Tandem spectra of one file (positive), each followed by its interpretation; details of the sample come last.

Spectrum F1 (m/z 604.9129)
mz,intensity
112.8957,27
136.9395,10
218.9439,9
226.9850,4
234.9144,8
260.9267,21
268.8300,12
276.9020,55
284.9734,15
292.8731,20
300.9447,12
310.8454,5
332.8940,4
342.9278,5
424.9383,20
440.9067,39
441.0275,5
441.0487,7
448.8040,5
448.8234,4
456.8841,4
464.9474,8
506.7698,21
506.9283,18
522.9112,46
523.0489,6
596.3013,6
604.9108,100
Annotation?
Likely inorganic or metal-containing ion. Eluted at 0.4 min.

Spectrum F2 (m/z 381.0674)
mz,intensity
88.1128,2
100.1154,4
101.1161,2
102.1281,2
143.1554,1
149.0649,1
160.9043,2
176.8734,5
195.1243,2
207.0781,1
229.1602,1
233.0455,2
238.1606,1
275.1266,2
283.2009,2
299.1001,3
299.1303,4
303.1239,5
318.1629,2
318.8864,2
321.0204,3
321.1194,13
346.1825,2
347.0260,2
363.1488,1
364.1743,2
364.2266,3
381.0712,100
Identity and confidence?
Fragments with one fitting formula: 102.1281 C6H16N+, 88.1128 C5H14N+. No formula scored well. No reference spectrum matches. Eluted at 0.5 min.

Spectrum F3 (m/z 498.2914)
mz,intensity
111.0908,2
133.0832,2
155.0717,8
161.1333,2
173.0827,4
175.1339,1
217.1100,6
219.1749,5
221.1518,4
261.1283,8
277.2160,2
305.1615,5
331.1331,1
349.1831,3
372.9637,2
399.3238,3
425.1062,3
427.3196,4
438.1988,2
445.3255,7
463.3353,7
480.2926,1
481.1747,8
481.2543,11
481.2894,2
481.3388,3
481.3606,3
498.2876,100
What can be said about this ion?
Fragments with one fitting formula: 161.1333 C12H17+, 111.0908 C6H11N2+. No formula scored well. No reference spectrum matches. Eluted at 0.5 min.

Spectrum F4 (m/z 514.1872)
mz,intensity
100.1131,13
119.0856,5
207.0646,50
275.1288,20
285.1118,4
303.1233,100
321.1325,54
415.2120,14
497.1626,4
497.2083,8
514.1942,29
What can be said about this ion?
[M+NH4]+ of C23H28O12; a weak lead is mycophenolic acid acyl glucuronide, COc1c(C)c2c(c(O)c1CC=C(C)CCC(=O)OC1OC(C(=O)O)C(O)C(O)C1O)C(=O)OC2 or something close to it. Class: Organooxygen compounds. Eluted at 0.5 min.
Structure candidates for C23H28O12 [M+NH4]+, most likely first: mycophenolic acid acyl glucuronide, COc1c(C)c2c(c(O)c1CC=C(C)CCC(=O)OC1OC(C(=O)O)C(O)C(O)C1O)C(=O)OC2: 0.67 | mycophenolic acid glucuronide, COc1c(C)c2c(c(OC3OC(C(=O)O)C(O)C(O)C3O)c1CC=C(C)CCC(=O)O)C(=O)OC2: 0.14 | something else: 0.19
Assigned peaks: 514.1942: C23H32NO12+ precursor | 321.1325: C17H21O6+ | 303.1233: C17H19O5+ | 285.1118: C17H17O4+ | 275.1288: C16H19O4+ | 207.0646: C11H11O4+ | 119.0856: C9H11+

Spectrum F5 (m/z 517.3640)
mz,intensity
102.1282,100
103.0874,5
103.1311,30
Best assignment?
Fragments with one fitting formula: 103.0874 C4H11N2O+, 102.1282 C6H16N+. No formula scored well. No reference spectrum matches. Eluted at 0.6 min.

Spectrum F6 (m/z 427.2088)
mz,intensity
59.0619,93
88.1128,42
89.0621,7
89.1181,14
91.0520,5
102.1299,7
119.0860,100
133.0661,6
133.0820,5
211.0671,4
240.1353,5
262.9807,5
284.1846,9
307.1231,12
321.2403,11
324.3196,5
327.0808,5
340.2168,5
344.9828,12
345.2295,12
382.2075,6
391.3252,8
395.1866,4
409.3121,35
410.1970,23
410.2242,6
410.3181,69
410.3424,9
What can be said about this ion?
Fragments with one fitting formula: 119.0860 C9H11+, 88.1128 C5H14N+. No formula scored well. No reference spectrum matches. Eluted at 1.0 min.

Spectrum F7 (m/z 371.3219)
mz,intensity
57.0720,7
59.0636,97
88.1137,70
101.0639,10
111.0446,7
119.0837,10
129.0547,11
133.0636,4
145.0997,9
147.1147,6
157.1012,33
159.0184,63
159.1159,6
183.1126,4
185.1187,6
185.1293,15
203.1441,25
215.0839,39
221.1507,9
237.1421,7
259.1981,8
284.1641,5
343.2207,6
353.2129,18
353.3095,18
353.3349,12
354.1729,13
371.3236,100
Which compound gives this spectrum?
Fragments with one fitting formula: 159.1159 C12H15+, 157.1012 C12H13+, 111.0446 C6H7O2+. No formula scored well. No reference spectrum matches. Eluted at 1.1 min.

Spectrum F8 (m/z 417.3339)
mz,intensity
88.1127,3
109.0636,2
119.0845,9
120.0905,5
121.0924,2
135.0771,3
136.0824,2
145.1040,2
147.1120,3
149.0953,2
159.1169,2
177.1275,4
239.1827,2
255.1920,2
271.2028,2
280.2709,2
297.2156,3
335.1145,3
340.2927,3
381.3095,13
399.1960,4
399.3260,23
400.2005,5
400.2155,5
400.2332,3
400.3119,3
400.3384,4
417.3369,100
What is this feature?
The ion is C27H45O3+. A better scan would help confirm this. Eluted at 1.2 min.

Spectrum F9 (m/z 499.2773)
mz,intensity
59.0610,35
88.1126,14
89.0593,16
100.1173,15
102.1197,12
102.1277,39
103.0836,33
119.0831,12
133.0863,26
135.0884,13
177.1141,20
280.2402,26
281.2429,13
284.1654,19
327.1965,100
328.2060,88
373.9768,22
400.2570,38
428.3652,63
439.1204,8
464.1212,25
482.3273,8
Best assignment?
Fragments with one fitting formula: 133.0863 C6H13O3+, 102.1277 C6H16N+, 89.0593 C4H9O2+, 88.1126 C5H14N+, 59.0610 C2H7N2+. Commonly read as 133.0863 (polyethylene glycol unit), 89.0593 (polyethylene glycol unit), though other structures fit. No formula scored well. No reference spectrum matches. Eluted at 1.2 min.

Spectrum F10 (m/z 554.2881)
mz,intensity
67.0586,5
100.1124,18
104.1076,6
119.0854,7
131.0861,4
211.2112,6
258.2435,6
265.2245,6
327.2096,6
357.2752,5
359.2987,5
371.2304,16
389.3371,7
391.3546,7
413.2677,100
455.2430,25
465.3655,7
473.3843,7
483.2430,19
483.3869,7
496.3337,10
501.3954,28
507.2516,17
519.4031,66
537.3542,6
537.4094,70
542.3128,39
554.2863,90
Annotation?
Neutral losses: C2H8NO4P to 413.2677. Fragments with one fitting formula: 119.0854 C9H11+, 104.1076 C5H14NO+, 100.1124 C6H14N+. No formula scored well. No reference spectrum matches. Eluted at 1.3 min.

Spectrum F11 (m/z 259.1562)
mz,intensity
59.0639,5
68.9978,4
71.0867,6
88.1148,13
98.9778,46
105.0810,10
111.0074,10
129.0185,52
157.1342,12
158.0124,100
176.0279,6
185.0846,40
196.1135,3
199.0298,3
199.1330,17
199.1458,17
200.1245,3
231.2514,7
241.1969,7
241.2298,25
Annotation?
Fragments with one fitting formula: 157.1342 C8H17N2O+. No formula scored well. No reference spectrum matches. Eluted at 1.4 min.

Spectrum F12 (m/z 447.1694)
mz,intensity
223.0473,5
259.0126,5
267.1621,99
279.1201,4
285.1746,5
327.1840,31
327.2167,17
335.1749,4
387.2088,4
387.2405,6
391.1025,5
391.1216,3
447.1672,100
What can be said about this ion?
Tentative formulas, best first: C21H27N4O5S+ 0.20. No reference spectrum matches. Eluted at 1.4 min.

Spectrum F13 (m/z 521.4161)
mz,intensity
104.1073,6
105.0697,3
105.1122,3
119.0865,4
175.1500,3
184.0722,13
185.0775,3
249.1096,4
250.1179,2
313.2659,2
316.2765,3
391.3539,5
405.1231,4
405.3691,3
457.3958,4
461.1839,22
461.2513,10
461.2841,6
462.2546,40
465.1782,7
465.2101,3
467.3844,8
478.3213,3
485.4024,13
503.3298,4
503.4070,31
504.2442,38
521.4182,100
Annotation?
Neutral losses: H2O to 503.4070, 3 H2O to 467.3844. Fragments with one fitting formula: 105.0697 C8H9+, 104.1073 C5H14NO+. Commonly read as 104.1073 (choline), though other structures fit. No formula scored well. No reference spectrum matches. Eluted at 1.7 min.

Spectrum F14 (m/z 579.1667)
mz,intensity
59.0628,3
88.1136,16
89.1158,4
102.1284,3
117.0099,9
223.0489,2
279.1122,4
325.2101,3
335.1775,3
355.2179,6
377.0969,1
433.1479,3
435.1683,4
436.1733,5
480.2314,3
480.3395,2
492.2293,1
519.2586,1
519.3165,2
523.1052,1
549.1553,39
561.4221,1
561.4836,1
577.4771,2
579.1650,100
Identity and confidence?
Neutral losses: CH2O to 549.1553. Fragments with one fitting formula: 102.1284 C6H16N+. No formula scored well. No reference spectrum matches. Eluted at 1.8 min.

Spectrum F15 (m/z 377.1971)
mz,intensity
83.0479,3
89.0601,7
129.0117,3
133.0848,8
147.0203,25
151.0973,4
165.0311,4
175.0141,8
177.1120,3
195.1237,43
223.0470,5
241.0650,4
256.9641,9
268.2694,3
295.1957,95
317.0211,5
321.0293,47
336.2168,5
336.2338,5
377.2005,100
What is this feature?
Ion formula probably C16H34NaO6S+. This spectrum alone may not be enough to confirm it. Eluted at 2.2 min.

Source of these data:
Species: Homo sapiens
Treatment: rest
Clinical group: scleroderma with PAH
Material: plasma
Method: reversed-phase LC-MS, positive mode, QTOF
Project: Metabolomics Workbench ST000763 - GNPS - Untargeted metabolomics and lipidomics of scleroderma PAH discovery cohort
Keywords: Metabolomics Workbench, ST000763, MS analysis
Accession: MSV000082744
